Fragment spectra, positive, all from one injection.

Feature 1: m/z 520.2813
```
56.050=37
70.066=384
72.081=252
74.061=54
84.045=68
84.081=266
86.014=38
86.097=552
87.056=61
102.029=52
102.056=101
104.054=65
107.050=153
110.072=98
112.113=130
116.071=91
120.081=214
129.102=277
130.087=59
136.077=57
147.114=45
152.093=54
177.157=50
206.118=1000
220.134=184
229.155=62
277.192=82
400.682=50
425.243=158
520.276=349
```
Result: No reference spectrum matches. Formula: undetermined. By mass alone: 152.093 C6H10N5+, 130.087 C6H12NO2+, 129.102 C6H13N2O+, 120.081 C8H10N+, 116.071 C5H10NO2+, 112.113 C7H14N+, 107.050 C7H7O+, 102.056 C4H8NO2+, 87.056 C3H7N2O+, 86.097 C5H12N+, 84.081 C5H10N+, 84.045 C4H6NO+, 74.061 C3H8NO+, 72.081 C4H10N+, 70.066 C4H8N+. Commonly read as 120.081 (phenylalanine immonium), 86.097 (leucine or isoleucine immonium), 84.081 (lysine or pipecolate immonium), though other structures fit. Retention time: 167 s.

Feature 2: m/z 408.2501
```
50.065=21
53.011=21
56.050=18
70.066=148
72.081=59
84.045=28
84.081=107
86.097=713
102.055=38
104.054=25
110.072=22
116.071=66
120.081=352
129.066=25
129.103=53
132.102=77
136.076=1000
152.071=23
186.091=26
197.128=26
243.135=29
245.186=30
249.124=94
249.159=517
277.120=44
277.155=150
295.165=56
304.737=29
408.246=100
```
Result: Tentatively Tyr-Leu-Ile, CCC(C)C(NC(=O)C(CC(C)C)NC(=O)C(N)Cc1ccc(O)cc1)C(=O)O or a related isomer (C21H33N3O5, [M+H]+). Retention time: 169 s.
Annotated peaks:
- 70.066 C4H8N+
- 72.081 C4H10N+
- 84.081 C5H10N+
- 86.097 C5H12N+
- 116.071 C5H10NO2+
- 120.081 C8H10N+
- 129.103 C6H13N2O+
- 132.102 C6H14NO2+
- 136.076 C8H10NO+
- 249.124 C13H17N2O3+
- 249.159 C14H21N2O2+
- 277.155 C15H21N2O3+
- 295.165 C15H23N2O4+
- 408.246 precursor

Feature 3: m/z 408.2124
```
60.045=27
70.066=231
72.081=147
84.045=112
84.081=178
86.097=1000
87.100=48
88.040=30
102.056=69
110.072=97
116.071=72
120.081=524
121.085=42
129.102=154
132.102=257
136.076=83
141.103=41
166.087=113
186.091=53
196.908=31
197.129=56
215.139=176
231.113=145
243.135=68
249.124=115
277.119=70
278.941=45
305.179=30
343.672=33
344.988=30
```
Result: Tentatively Glu-Ile-Phe, CCC(C)C(NC(=O)C(N)CCC(=O)O)C(=O)NC(Cc1ccccc1)C(=O)O or a related isomer (C20H29N3O6, [M+H]+). Likely class: Polypeptides. Retention time: 159 s.
Annotated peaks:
- 70.066 C4H8N+
- 72.081 C4H10N+
- 84.045 C4H6NO+
- 84.081 C5H10N+
- 86.097 C5H12N+
- 102.056 C4H8NO2+
- 110.072 C5H8N3+
- 116.071 C5H10NO2+
- 120.081 C8H10N+
- 129.102 C6H13N2O+
- 132.102 C6H14NO2+
- 136.076 C8H10NO+
- 141.103 C7H13N2O+
- 166.087 C9H12NO2+
- 186.091 C12H12NO+
- 197.129 C10H17N2O2+
- 215.139 C10H19N2O3+
- 231.113 C13H15N2O2+
- 243.135 C11H19N2O4+
- 249.124 C13H17N2O3+
- 277.119 C14H17N2O4+
Chance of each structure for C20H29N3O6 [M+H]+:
- Glu-Phe-Ile, CCC(C)C(NC(=O)C(Cc1ccccc1)NC(=O)C(N)CCC(=O)O)C(=O)O: 10%
- Glu-Ile-Phe, CCC(C)C(NC(=O)C(N)CCC(=O)O)C(=O)NC(Cc1ccccc1)C(=O)O: 7%
- none of these: 83%

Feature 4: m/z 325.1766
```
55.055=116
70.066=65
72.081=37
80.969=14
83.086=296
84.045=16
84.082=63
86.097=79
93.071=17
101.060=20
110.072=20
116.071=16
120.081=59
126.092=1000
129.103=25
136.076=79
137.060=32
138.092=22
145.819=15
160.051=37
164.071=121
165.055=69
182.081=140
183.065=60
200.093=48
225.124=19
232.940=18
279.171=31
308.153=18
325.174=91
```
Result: Tentative composition C16H25N2O5+. Retention time: 164 s.
Annotated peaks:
- 55.055 C4H7+
- 70.066 C4H8N+
- 83.086 C6H11+
- 84.082 C5H10N+
- 86.097 C5H12N+
- 120.081 C8H10N+
- 126.092 C7H12NO+
- 136.076 C8H10NO+
- 164.071 C9H10NO2+
- 165.055 C9H9O3+
- 182.081 C9H12NO3+
- 183.065 C9H11O4+
- 200.093 C9H14NO4+
- 325.174 precursor

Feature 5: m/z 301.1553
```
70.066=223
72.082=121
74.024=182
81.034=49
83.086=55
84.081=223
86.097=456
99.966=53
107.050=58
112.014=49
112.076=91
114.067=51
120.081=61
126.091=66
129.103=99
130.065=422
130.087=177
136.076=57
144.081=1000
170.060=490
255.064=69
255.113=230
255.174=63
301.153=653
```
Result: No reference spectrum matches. Candidate ion formulas, none certain: C17H21N2O3+, score 0.19. Precursor loses C2H6O to 255.113. By mass alone: 144.081 C10H10N+, 136.076 C8H10NO+, 130.087 C6H12NO2+, 130.065 C9H8N+, 129.103 C6H13N2O+, 126.091 C7H12NO+, 120.081 C8H10N+, 112.076 C6H10NO+, 107.050 C7H7O+, 86.097 C5H12N+, 84.081 C5H10N+, 83.086 C6H11+, 74.024 C2H4NO2+, 70.066 C4H8N+. Commonly read as 130.065 (indole methylene), 86.097 (leucine or isoleucine immonium), 84.081 (lysine or pipecolate immonium), though other structures fit. Retention time: 165 s.

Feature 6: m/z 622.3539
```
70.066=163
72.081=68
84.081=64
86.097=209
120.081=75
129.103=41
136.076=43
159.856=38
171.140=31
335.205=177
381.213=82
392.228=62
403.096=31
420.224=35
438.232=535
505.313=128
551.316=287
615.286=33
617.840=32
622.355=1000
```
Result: Likely formula C27H49N7O8 ([M+Na]+, ion C27H49N7NaO8+). This ion alone may not settle the call. Retention time: 169 s.
Annotated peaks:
- 70.066 C4H8N+
- 72.081 C4H10N+
- 84.081 C5H10N+
- 86.097 C5H12N+
- 120.081 C8H10N+
- 129.103 C6H13N2O+
- 136.076 C8H10NO+
- 551.316 C24H44N6NaO7+
- 622.355 precursor

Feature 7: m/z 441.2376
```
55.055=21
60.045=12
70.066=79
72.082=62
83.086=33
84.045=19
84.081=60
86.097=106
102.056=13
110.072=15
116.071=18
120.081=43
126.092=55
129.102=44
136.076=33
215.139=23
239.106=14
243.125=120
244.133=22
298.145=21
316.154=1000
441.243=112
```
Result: Tentative composition C25H33N2O5+. This ion alone may not settle the call. Retention time: 158 s.
Annotated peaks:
- 70.066 C4H8N+
- 72.082 C4H10N+
- 84.081 C5H10N+
- 86.097 C5H12N+
- 120.081 C8H10N+
- 126.092 C7H12NO+
- 129.102 C6H13N2O+
- 243.125 C15H17NO2+•
- 316.154 C18H22NO4+
- 441.243 precursor

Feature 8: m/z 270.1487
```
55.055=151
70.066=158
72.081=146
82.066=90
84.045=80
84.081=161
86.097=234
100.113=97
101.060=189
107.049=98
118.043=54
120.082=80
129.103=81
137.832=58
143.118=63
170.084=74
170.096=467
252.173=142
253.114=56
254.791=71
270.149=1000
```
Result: Tentative composition C17H20NO2+. Retention time: 160 s.
Annotated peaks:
- 55.055 C4H7+
- 70.066 C4H8N+
- 72.081 C4H10N+
- 82.066 C5H8N+
- 84.045 C4H6NO+
- 84.081 C5H10N+
- 86.097 C5H12N+
- 100.113 C6H14N+
- 101.060 C5H9O2+
- 107.049 C7H7O+
- 120.082 C8H10N+
- 170.096 C12H12N+
- 270.149 precursor

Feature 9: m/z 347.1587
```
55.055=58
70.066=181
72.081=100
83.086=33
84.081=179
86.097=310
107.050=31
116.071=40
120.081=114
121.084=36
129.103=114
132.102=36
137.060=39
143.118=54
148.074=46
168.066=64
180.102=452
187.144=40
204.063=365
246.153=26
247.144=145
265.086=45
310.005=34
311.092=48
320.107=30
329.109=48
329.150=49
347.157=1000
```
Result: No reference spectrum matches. Formula: undetermined. Precursor loses H2O to 329.150. By mass alone: 168.066 C8H10NO3+, 143.118 C7H15N2O+, 129.103 C6H13N2O+, 120.081 C8H10N+, 116.071 C5H10NO2+, 107.050 C7H7O+, 86.097 C5H12N+, 84.081 C5H10N+, 83.086 C6H11+, 72.081 C4H10N+, 70.066 C4H8N+, 55.055 C4H7+. Commonly read as 120.081 (phenylalanine immonium), 86.097 (leucine or isoleucine immonium), 84.081 (lysine or pipecolate immonium), though other structures fit. Retention time: 159 s.

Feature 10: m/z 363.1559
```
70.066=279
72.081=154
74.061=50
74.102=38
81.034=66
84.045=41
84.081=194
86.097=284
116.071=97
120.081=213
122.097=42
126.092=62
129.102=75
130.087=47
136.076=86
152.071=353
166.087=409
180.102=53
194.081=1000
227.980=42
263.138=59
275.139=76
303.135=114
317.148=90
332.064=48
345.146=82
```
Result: Likely formula C18H22N2O6 ([M+H]+, ion C18H23N2O6+). Retention time: 162 s.
Annotated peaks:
- 70.066 C4H8N+
- 72.081 C4H10N+
- 74.061 C3H8NO+
- 81.034 C5H5O+
- 84.045 C4H6NO+
- 84.081 C5H10N+
- 86.097 C5H12N+
- 116.071 C5H10NO2+
- 120.081 C8H10N+
- 122.097 C8H12N+
- 126.092 C7H12NO+
- 129.102 C6H13N2O+
- 130.087 C6H12NO2+
- 136.076 C8H10NO+
- 152.071 C8H10NO2+
- 166.087 C9H12NO2+
- 180.102 C10H14NO2+
- 194.081 C10H12NO3+
- 275.139 C15H19N2O3+
- 303.135 C16H19N2O4+
- 345.146 C18H21N2O5+

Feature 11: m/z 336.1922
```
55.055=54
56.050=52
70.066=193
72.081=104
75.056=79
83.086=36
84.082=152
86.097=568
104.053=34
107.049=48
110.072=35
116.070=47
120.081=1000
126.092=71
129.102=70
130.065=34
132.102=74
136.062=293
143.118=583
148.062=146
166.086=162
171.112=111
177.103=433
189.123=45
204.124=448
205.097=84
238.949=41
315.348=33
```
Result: Tentatively Gly-Leu-Phe, CC(C)CC(NC(=O)CN)C(=O)NC(Cc1ccccc1)C(=O)O or a related isomer (C17H25N3O4, [M+H]+). Retention time: 163 s.
Annotated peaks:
- 55.055 C4H7+
- 56.050 C3H6N+
- 70.066 C4H8N+
- 72.081 C4H10N+
- 75.056 C2H7N2O+
- 84.082 C5H10N+
- 86.097 C5H12N+
- 107.049 C7H7O+
- 116.070 C5H10NO2+
- 120.081 C8H10N+
- 126.092 C7H12NO+
- 129.102 C6H13N2O+
- 132.102 C6H14NO2+
- 143.118 C7H15N2O+
- 166.086 C9H12NO2+
- 171.112 C8H15N2O2+
- 177.103 C10H13N2O+
- 189.123 C8H17N2O3+
- 204.124 C9H18NO4+
- 205.097 C11H13N2O2+
Chance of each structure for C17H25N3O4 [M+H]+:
- Gly-Leu-Phe, CC(C)CC(NC(=O)CN)C(=O)NC(Cc1ccccc1)C(=O)O: 29%
- Gly-Phe-Leu, CC(C)CC(NC(=O)C(Cc1ccccc1)NC(=O)CN)C(=O)O: 5%
- Gly-Phe-Ile, CCC(C)C(NC(=O)C(Cc1ccccc1)NC(=O)CN)C(=O)O: 5%
- Gly-Ile-Phe, CCC(C)C(NC(=O)CN)C(=O)NC(Cc1ccccc1)C(=O)O: 5%
- none of these: 56%

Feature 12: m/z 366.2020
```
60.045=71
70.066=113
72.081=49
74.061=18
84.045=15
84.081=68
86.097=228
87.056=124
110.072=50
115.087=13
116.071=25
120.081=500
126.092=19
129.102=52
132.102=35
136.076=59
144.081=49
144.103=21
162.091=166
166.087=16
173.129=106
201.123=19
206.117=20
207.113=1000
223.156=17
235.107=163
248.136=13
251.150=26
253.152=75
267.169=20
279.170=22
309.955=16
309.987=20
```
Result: Likely formula C18H27N3O5 ([M+H]+, ion C18H28N3O5+). Likely class: Polypeptides. Retention time: 162 s.
Annotated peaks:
- 60.045 C2H6NO+
- 70.066 C4H8N+
- 72.081 C4H10N+
- 84.081 C5H10N+
- 86.097 C5H12N+
- 87.056 C3H7N2O+
- 110.072 C5H8N3+
- 120.081 C8H10N+
- 129.102 C6H13N2O+
- 136.076 C8H10NO+
- 144.081 C10H10N+
- 162.091 C10H12NO+
- 173.129 C8H17N2O2+
- 207.113 C11H15N2O2+
Chance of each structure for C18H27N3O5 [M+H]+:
- Ser-Phe-Leu, CC(C)CC(NC(=O)C(Cc1ccccc1)NC(=O)C(N)CO)C(=O)O: 20%
- Ser-Phe-Ile, CCC(C)C(NC(=O)C(Cc1ccccc1)NC(=O)C(N)CO)C(=O)O: 14%
- none of these: 66%

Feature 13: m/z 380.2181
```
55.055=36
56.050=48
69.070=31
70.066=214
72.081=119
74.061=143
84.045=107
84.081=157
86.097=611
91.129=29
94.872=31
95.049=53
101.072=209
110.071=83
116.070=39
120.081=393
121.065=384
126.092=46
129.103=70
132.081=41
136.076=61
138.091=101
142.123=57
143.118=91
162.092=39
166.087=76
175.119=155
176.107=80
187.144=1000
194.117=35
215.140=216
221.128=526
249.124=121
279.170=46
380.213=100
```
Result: Likely formula C19H29N3O5 ([M+H]+, ion C19H30N3O5+). Likely class: Polypeptides. Retention time: 164 s.
Annotated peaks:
- 56.050 C3H6N+
- 70.066 C4H8N+
- 72.081 C4H10N+
- 74.061 C3H8NO+
- 84.045 C4H6NO+
- 84.081 C5H10N+
- 86.097 C5H12N+
- 95.049 C6H7O+
- 101.072 C4H9N2O+
- 110.071 C5H8N3+
- 120.081 C8H10N+
- 121.065 C8H9O+
- 126.092 C7H12NO+
- 129.103 C6H13N2O+
- 132.081 C9H10N+
- 136.076 C8H10NO+
- 138.091 C8H12NO+
- 142.123 C8H16NO+
- 143.118 C7H15N2O+
- 166.087 C9H12NO2+
- 176.107 C11H14NO+
- 187.144 C9H19N2O2+
- 215.140 C10H19N2O3+
- 221.128 C12H17N2O2+
- 249.124 C13H17N2O3+
- 279.170 C15H23N2O3+
Chance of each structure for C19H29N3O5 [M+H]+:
- Thr-Phe-Ile, CCC(C)C(NC(=O)C(Cc1ccccc1)NC(=O)C(N)C(C)O)C(=O)O: 16%
- Thr-Phe-Leu, CC(C)CC(NC(=O)C(Cc1ccccc1)NC(=O)C(N)C(C)O)C(=O)O: 5%
- none of these: 79%

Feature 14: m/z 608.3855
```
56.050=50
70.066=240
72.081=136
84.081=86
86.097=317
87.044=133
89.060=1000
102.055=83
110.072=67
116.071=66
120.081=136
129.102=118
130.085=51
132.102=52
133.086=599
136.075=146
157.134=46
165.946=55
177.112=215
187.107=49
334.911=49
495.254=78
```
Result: Tentative composition C26H58NO14+. Retention time: 169 s.
Annotated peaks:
- 87.044 C4H7O2+
- 89.060 C4H9O2+
- 133.086 C6H13O3+
- 177.112 C8H17O4+

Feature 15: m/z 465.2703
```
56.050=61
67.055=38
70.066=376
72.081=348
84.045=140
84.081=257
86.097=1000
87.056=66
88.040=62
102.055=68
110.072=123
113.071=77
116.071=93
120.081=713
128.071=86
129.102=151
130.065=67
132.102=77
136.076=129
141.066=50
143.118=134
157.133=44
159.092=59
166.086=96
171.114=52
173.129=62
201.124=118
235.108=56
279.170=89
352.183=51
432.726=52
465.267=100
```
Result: Tentative composition C23H37N4O6+. Retention time: 166 s.
Annotated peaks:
- 56.050 C3H6N+
- 70.066 C4H8N+
- 72.081 C4H10N+
- 84.045 C4H6NO+
- 84.081 C5H10N+
- 86.097 C5H12N+
- 87.056 C3H7N2O+
- 88.040 C3H6NO2+
- 102.055 C4H8NO2+
- 110.072 C5H8N3+
- 113.071 C5H9N2O+
- 116.071 C5H10NO2+
- 120.081 C8H10N+
- 128.071 C6H10NO2+
- 129.102 C6H13N2O+
- 130.065 C9H8N+
- 132.102 C6H14NO2+
- 136.076 C8H10NO+
- 141.066 C6H9N2O2+
- 143.118 C7H15N2O+
- 157.133 C8H17N2O+
- 159.092 C10H11N2+
- 166.086 C9H12NO2+
- 173.129 C8H17N2O2+
- 201.124 C9H17N2O3+
- 235.108 C12H15N2O3+
- 279.170 C15H23N2O3+
- 465.267 precursor

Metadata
Organism: Homo sapiens
Instrument: Q Exactive
Sample: clinical group: rheumatoid arthritis; material: feces; time: visit T1; treatment: anti-inflammatory diet; method: C18 reverse phase, ESI positive, Q Exactive; extract: methanol-water (1:1)
Study: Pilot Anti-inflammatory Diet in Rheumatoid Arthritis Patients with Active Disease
